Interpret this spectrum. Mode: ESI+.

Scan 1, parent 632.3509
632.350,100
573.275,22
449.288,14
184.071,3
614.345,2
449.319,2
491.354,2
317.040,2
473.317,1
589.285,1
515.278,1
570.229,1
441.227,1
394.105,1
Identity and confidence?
Probably PC 21:1;O2, C29H56NO10P, as [M+Na]+. Elutes at 1.1 min.
Fragment ions: 573.275 C26H47NaO10P+ (loss of C3H9N) | 614.345 C29H54NNaO9P+ (loss of H2O) | 632.350 C29H56NNaO10P+ precursor

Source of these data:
Organism or sample type: Mus musculus
Genotype: db/m
Health: control
Enos background: +/+
Material: kidney
Study: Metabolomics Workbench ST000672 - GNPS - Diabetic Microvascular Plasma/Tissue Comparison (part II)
